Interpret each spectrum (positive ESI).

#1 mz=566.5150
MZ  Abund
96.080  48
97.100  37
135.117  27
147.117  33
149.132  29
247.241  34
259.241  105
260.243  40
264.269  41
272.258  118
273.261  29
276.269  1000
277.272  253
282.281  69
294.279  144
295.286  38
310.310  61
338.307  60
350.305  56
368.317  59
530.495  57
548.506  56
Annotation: Probably Cer 35:2;O3, C35H67NO4, as [M+H]+. Confidence 0.81. tR 653 s.
Peaks: 96.080: C6H10N+ | 259.241: C19H31+ | 264.269: C18H34N+ | 272.258: C16H34NO2+ | 276.269: C19H34N+ | 294.279: C19H36NO+ | 310.310: C20H40NO+ | 338.307: C21H40NO2+ | 350.305: C22H40NO2+ | 368.317: C22H42NO3+ | 530.495: C35H64NO2+ | 548.506: C35H66NO3+

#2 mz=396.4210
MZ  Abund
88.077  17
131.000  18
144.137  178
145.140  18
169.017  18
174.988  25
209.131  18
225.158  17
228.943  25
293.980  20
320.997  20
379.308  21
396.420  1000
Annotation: Composition C26H54NO+; not identified further. This scan alone may not settle the call. tR 653 s.

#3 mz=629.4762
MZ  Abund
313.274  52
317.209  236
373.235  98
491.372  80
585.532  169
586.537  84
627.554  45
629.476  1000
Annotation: Ion formula probably C37H66NaO6+. tR 657 s.
Peaks: 313.274: C19H37O3+ | 373.235: C21H34NaO4+ | 629.476: precursor

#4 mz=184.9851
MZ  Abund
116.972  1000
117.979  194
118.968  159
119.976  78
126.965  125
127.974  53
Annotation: Likely inorganic or metal-containing ion. Confidence 0.80. tR 665 s.

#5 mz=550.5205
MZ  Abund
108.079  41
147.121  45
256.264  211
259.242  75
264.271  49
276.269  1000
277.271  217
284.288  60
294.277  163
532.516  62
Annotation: Tentatively the lipid Cer 35:2;O2 (C35H67NO3, [M+H]+). Confidence 0.51. tR 675 s.
Peaks: 256.264: C16H34NO+ | 259.242: C19H31+ | 276.269: C19H34N+ | 294.277: C19H36NO+

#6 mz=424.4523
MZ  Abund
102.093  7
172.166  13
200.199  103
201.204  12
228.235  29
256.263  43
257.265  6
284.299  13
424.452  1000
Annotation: Likely formula C28H57NO ([M+H]+, ion C28H58NO+). This scan alone may not settle the call. Confidence 0.73. tR 685 s.
Ranked candidates for C28H57NO [M+H]+: N-hexadecyldodecanamide, CCCCCCCCCCCCCCCCNC(=O)CCCCCCCCCCC (29%) | N-dodecylhexadecanamide, CCCCCCCCCCCCCCCC(=O)NCCCCCCCCCCCC (10%) | N-tetradecyltetradecanamide, CCCCCCCCCCCCCCNC(=O)CCCCCCCCCCCCC (7%) | N,N-dioctyldodecanamide, CCCCCCCCCCCC(=O)N(CCCCCCCC)CCCCCCCC (3%) | other (51%)
Peaks: 200.199: C12H26NO+ | 256.263: C16H34NO+ | 424.452: precursor

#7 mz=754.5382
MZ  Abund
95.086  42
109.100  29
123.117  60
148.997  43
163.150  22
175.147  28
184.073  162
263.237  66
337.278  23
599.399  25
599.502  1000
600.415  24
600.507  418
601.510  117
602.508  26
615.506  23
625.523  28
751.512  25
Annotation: Likely formula C42H76NO8P ([M+H]+, ion C42H77NO8P+). Likely class: Glycerophospholipids. Confidence 0.97. tR 687 s.
Ranked candidates for C42H76NO8P [M+H]+: CCCCCC=CCC=CCCCCCCCC(=O)OCC(COP(=O)(O)OCCNC)OC(=O)CCCCCCCC=CCC=CCCCCC (30%) | CCC=CCC=CCC=CCC=CCCCCCCC(=O)OC(COC(=O)CCCCCCCCCCCCCCC)COP(=O)(O)OCCNC (5%) | CCCCCCC=CCCCCCCCC(=O)OC(COC(=O)CCCC=CCC=CCC=CCCCCCCCC)COP(=O)(O)OCCNC (3%) | other (62%)
Peaks: 95.086: C7H11+ | 123.117: C9H15+ | 184.073: C5H15NO4P+ | 263.237: C18H31O+ | 599.502: C39H67O4+

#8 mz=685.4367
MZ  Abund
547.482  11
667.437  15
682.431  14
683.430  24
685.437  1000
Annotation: Composition C42H63NaO4P+; not identified further. Another ion of the same compound would help confirm this. tR 707 s.

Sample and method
Source given for the study: food metagenome
Instrument: maXis
Study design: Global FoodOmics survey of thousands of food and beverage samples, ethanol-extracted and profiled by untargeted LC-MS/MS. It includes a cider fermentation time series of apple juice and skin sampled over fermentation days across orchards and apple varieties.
Material: food
Method: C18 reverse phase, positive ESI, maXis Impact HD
Project: GFOP - Food - Plate1-26;28
Keywords: Food, Global FoodOmics, GFOP, Beverage
Accession: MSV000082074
